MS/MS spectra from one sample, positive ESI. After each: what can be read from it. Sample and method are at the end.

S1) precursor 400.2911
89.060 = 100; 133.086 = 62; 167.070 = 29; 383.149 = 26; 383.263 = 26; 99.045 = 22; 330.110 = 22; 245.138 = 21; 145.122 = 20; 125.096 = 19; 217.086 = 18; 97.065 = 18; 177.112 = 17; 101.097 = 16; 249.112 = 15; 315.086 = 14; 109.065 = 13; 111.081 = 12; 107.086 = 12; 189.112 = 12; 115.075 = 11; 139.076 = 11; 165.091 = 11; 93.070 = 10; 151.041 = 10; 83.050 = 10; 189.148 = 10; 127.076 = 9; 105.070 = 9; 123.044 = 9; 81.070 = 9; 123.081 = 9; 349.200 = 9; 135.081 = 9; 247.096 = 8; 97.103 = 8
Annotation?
Main product ions: 383.263 C18H39O8+, 167.070 C9H11O3+, 99.045 C5H7O2+, 89.060 C4H9O2+. Tentatively CCCCOCCOCCOCCOCCOCCOCCOCCO or a related isomer (C18H38O8, [M+NH4]+). Estimated probability 0.51. tR 3.2 min.
Chance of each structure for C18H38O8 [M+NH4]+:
  CCCCOCCOCCOCCOCCOCCOCCOCCO (36%)
  not listed (64%)

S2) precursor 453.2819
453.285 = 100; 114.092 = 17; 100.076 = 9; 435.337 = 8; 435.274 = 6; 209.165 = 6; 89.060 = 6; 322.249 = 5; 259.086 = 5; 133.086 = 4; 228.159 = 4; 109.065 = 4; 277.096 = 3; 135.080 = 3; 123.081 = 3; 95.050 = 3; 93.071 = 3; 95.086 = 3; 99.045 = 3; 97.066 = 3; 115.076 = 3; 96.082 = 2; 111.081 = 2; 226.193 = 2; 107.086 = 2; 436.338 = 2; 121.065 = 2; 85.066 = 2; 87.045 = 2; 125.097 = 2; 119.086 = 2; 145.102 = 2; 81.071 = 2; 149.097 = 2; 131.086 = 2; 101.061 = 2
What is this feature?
Low-mass fragments fit 123.081 C8H11O+, 114.092 C6H12NO+, 109.065 C7H9O+, 100.076 C5H10NO+, 99.045 C5H7O2+, 96.082 C6H10N+, 95.050 C6H7O+, 89.060 C4H9O2+. Often a marker: 89.060 (polyethylene glycol unit); isomers are possible. tR 3.2 min.

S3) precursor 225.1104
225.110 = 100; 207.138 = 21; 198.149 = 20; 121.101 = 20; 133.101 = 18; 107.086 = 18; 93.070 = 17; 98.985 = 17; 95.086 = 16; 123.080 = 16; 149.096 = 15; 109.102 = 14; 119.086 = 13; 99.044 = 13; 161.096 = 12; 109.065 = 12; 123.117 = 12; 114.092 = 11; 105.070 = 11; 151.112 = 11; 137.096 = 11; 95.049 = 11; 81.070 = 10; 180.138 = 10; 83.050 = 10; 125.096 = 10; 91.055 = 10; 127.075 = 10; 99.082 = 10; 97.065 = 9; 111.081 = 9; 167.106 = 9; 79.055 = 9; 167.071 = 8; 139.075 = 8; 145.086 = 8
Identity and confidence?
C10H18NaO4+; most likely C10H18O4 as [M+Na]+. No structure assigned. Another ion of the same compound would help confirm this. Estimated probability 0.71. tR 3.2 min.

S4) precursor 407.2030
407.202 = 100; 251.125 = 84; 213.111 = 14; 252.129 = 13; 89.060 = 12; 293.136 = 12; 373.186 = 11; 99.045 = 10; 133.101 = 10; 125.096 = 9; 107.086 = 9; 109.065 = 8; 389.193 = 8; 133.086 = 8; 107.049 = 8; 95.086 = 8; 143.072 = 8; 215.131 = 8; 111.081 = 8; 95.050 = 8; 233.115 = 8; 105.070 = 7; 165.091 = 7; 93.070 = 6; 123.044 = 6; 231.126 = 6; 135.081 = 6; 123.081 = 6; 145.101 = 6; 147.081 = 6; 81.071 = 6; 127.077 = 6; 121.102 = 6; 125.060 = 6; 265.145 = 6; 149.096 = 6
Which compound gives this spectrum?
C20H32NaO7+; most likely C20H32O7 as [M+Na]+. No structure assigned. This scan alone may not settle the call. Estimated probability 0.72. tR 3.3 min.

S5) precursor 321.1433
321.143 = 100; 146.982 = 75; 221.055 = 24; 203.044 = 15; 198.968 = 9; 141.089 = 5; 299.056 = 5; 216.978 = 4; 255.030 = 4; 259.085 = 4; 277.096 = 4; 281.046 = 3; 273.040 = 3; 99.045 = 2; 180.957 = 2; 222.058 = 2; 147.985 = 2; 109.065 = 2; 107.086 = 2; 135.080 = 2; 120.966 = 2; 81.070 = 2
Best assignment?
Main product ions: 221.055 C6H15NaO5P+, 146.982 C2H5NaO4P+. [M+Na]+ of C12H27O6P, probably Bis(2-butoxyethyl) hydrogen phosphate, CCCCOCCOP(=O)(O)OCCOCCCC. Class: Organic phosphoric acids and derivatives. Estimated probability 0.80. tR 3.3 min.
Chance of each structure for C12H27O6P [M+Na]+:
  Bis(2-butoxyethyl) hydrogen phosphate, CCCCOCCOP(=O)(O)OCCOCCCC (80%)
  not listed (20%)

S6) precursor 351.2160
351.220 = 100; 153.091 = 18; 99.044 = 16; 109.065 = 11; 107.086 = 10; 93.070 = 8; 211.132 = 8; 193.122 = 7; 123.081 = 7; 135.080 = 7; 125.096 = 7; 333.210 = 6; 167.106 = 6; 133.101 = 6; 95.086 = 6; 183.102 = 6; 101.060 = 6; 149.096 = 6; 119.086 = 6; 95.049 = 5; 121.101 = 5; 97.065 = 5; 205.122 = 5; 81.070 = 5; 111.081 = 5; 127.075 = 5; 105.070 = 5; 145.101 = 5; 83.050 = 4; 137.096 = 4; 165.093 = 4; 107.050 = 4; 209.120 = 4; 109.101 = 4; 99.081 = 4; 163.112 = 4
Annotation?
Ranked ion formulas (unconfirmed): C20H31O5+ (95% of fragment height). Under C20H31O5+: fragment formulas: 211.132 C12H19O3+, 153.091 C9H13O2+, 109.065 C7H9O+, 107.086 C8H11+, 99.044 C5H7O2+, 93.070 C7H9+. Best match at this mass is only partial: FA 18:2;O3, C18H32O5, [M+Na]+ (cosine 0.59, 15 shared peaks). tR 3.3 min.

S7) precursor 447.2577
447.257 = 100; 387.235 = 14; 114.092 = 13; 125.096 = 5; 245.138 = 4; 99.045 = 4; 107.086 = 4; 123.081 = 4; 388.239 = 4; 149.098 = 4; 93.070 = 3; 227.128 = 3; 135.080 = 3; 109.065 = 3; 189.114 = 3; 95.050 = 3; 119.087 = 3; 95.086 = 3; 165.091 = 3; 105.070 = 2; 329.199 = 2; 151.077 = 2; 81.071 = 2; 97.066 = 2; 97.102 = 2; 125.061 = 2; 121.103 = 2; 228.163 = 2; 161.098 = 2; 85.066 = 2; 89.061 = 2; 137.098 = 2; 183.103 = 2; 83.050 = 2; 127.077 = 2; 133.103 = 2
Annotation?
Low-mass fragments fit 125.096 C8H13O+, 123.081 C8H11O+, 114.092 C6H12NO+, 109.065 C7H9O+, 107.086 C8H11+, 99.045 C5H7O2+, 95.050 C6H7O+, 93.070 C7H9+. tR 3.4 min.

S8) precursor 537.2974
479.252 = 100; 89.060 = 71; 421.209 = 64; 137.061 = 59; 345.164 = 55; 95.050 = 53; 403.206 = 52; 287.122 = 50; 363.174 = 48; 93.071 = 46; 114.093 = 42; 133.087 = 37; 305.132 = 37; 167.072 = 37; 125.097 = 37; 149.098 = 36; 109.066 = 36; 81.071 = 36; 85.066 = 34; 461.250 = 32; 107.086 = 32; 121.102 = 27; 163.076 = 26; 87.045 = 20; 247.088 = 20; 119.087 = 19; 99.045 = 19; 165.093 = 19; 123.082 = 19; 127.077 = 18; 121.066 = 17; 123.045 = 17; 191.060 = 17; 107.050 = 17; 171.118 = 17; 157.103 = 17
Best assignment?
Low-mass fragments fit 123.045 C7H7O2+, 107.050 C7H7O+, 89.060 C4H9O2+. Often a marker: 89.060 (polyethylene glycol unit); isomers are possible. tR 3.4 min.

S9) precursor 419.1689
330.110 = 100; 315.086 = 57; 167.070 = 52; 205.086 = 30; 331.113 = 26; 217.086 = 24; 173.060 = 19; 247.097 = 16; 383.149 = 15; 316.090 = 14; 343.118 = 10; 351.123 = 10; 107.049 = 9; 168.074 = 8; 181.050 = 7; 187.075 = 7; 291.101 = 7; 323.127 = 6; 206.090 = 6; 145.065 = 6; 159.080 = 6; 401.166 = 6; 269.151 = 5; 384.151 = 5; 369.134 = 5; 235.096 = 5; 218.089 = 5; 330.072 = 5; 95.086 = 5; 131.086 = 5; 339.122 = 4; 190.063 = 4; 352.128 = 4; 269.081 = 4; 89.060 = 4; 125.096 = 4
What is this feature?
Precursor loses 2 H2O to 383.149. Fragment formulas: 315.086 C17H15O6+, 217.086 C13H13O3+, 205.086 C12H13O3+, 167.070 C9H11O3+. Likely syringaresinol, COc1cc(C2OCC3C(c4cc(OC)c(O)c(OC)c4)OCC23)cc(OC)c1O or a close isomer (C22H26O8, [M+H]+). Estimated probability 0.79. tR 3.3 min.
Chance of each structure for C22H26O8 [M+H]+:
  syringaresinol, COc1cc(C2OCC3C(c4cc(OC)c(O)c(OC)c4)OCC23)cc(OC)c1O (33%)
  not listed (67%)

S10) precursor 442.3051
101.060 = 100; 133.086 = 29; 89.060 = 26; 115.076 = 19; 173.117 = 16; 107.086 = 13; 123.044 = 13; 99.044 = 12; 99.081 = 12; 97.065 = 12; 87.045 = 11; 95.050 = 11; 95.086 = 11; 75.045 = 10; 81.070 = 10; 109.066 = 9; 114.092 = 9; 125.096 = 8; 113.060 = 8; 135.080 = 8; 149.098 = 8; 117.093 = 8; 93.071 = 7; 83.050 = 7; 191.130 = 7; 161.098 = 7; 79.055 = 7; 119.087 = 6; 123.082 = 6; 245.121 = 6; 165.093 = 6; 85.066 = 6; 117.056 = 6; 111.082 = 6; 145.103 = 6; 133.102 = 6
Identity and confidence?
Low-mass fragments fit 173.117 C9H17O3+, 123.044 C7H7O2+, 115.076 C6H11O2+, 107.086 C8H11+, 101.060 C5H9O2+, 99.081 C6H11O+, 99.044 C5H7O2+, 89.060 C4H9O2+. Often a marker: 89.060 (polyethylene glycol unit); isomers are possible. tR 3.4 min.

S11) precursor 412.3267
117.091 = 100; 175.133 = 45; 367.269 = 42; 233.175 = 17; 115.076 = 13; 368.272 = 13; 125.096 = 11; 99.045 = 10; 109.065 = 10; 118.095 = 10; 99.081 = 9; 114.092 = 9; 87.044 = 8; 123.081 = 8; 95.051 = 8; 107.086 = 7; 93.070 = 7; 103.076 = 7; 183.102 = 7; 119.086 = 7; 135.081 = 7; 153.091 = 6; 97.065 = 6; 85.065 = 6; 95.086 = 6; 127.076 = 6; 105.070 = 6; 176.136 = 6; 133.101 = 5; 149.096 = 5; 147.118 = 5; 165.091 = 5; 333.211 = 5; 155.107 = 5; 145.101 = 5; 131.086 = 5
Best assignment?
Precursor loses C2H7N to 367.269. Assigned ions: 367.269 C18H39O7+, 175.133 C9H19O3+, 125.096 C8H13O+, 117.091 C6H13O2+, 115.076 C6H11O2+, 99.045 C5H7O2+. Ion formula probably C20H46NO7+. Estimated probability 0.56. tR 3.2 min.
Chance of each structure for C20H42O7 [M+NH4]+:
  CCOCC(C)OCC(C)OCC(C)OCC(C)OCC(C)OCC(C)O (21%)
  CCOC(C)COC(C)COC(C)COC(C)COC(C)COC(C)CO (9%)
  not listed (70%)

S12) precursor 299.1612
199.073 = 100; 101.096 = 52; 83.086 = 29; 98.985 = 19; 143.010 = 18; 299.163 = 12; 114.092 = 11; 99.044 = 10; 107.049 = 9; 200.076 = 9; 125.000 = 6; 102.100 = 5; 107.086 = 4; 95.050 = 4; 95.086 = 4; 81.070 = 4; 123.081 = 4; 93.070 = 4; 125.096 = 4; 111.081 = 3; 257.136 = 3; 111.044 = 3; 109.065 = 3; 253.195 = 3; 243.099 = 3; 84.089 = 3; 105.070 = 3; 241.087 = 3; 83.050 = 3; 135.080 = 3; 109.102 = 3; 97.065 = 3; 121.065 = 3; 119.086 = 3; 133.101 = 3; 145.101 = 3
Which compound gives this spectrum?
Main product ions: 199.073 C6H16O5P+, 101.096 C6H13O+, 98.985 H4O4P+, 83.086 C6H11+. [M+H]+ of C12H27O6P; best candidate, uncertain: Bis(2-butoxyethyl) hydrogen phosphate, CCCCOCCOP(=O)(O)OCCOCCCC. Class: Organic phosphoric acids and derivatives. Estimated probability 0.58. tR 3.4 min.
Chance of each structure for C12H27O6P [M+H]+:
  Bis(2-butoxyethyl) hydrogen phosphate, CCCCOCCOP(=O)(O)OCCOCCCC (58%)
  not listed (42%)

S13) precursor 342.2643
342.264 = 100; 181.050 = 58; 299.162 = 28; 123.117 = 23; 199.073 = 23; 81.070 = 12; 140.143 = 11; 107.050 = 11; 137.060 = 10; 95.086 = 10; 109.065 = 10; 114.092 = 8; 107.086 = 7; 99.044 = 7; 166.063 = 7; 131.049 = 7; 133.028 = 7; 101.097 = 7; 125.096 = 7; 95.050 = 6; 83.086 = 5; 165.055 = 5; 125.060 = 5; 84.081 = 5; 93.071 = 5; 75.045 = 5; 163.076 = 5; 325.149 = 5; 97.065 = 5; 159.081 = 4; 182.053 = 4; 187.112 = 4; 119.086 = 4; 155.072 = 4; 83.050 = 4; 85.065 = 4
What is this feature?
Fragment formulas: 140.143 C9H18N+, 123.117 C9H15+, 81.070 C6H9+. Ion formula probably C19H36NO4+. Estimated probability 0.58. tR 3.3 min.

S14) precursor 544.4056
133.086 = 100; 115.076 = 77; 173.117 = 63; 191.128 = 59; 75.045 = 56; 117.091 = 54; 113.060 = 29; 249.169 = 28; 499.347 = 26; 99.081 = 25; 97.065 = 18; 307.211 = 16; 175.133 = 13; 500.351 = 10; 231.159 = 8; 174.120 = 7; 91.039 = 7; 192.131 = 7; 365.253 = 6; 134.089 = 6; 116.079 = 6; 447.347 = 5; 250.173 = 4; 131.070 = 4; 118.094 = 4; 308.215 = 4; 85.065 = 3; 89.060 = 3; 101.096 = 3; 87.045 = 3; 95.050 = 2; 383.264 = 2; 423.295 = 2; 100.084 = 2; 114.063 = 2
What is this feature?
Precursor loses C2H7N to 499.347. Peaks explained: 173.117 C9H17O3+, 115.076 C6H11O2+. C26H58NO10+; most likely C26H54O10 as [M+NH4]+. No structure assigned. Estimated probability 0.86. tR 3.4 min.

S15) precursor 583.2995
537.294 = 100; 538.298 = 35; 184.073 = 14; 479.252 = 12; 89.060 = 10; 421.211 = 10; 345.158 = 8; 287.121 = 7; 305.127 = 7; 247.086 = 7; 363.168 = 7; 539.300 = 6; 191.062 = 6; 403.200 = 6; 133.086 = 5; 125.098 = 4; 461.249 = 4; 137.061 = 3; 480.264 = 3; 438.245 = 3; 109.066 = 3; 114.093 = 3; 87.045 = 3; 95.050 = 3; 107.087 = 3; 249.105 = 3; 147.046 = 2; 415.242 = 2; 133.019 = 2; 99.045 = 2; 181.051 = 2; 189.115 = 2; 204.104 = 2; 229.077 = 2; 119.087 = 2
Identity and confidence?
Precursor loses CH2O2 to 537.294. Low-mass fragments fit 89.060 C4H9O2+. tR 3.4 min.

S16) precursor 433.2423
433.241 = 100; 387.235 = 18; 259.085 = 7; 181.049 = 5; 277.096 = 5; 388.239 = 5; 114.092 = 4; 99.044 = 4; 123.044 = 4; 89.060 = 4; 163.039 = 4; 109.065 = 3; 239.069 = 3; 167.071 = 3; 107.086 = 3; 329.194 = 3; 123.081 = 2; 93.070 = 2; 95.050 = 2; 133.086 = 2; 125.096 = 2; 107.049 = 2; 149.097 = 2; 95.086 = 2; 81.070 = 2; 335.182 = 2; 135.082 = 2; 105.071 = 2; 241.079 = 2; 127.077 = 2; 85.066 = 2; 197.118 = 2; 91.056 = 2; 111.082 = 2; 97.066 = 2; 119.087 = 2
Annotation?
Low-mass fragments fit 123.081 C8H11O+, 123.044 C7H7O2+, 114.092 C6H12NO+, 109.065 C7H9O+, 107.086 C8H11+, 99.044 C5H7O2+, 93.070 C7H9+, 89.060 C4H9O2+. Often a marker: 89.060 (polyethylene glycol unit); isomers are possible. tR 3.2 min.

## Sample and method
Source given for the study: environmental samples
Acquired on: Q Exactive
Preparation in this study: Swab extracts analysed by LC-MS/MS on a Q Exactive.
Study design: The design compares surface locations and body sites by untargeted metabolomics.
Area: Driver
Material: car surface swab
Title: MS Human habitat Group 3
MassIVE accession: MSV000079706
